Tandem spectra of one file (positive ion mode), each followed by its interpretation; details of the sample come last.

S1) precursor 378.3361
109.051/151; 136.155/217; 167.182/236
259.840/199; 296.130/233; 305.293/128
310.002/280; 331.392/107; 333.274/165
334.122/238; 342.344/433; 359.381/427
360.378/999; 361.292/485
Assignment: Composition C22H45NNaO2+; not identified further. This ion alone may not settle the call. Much of the strong signal is not assigned to this ion. It comes off at 30.4 min.

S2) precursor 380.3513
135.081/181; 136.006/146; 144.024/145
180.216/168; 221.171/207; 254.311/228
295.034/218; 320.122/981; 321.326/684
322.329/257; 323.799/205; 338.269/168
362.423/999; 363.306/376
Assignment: Tentative composition C22H47NNaO2+. This ion alone may not settle the call. Much of the strong signal is not assigned to this ion. It comes off at 30.4 min.

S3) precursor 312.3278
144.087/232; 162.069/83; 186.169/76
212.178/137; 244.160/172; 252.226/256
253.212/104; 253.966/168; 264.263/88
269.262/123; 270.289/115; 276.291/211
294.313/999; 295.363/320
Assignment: Tentative composition C20H42NO+. This scan alone may not settle the call. Much of the strong signal is not assigned to this ion. It comes off at 30.7 min.

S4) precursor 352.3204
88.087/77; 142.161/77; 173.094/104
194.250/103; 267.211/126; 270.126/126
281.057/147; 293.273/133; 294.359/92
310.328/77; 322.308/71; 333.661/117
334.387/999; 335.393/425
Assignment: Tentative composition C20H43NNaO2+. This ion alone may not settle the call. Much of the strong signal is not assigned to this ion. It comes off at 30.7 min.

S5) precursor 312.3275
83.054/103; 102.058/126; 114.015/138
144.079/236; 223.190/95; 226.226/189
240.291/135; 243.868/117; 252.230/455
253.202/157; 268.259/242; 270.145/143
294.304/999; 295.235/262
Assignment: Composition C20H42NO+; not identified further. This scan alone may not settle the call. Much of the strong signal is not assigned to this ion. It comes off at 30.4 min.

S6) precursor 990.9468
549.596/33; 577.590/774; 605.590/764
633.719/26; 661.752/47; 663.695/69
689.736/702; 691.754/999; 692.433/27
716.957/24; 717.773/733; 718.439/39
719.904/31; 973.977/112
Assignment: Tentative composition C63H124NO6+. It comes off at 30.6 min.

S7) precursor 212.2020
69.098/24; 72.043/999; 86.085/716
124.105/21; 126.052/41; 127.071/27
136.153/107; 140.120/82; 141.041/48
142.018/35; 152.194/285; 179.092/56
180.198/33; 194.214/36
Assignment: Tentative composition C13H26NO+. This scan alone may not settle the call. Much of the strong signal is not assigned to this ion. It comes off at 30.7 min.

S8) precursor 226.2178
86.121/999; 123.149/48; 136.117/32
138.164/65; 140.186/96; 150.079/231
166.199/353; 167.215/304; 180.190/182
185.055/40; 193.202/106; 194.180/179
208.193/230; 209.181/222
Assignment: Tentative composition C14H28NO+. This scan alone may not settle the call. Much of the strong signal is not assigned to this ion. It comes off at 30.7 min.

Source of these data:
Species: Homo sapiens
Instrument: LTQ Orbitrap Velos
Time: 48 h
Strain: HEK293T
Material: cells
Treatment: viral protein NSP5 plasmid
Project: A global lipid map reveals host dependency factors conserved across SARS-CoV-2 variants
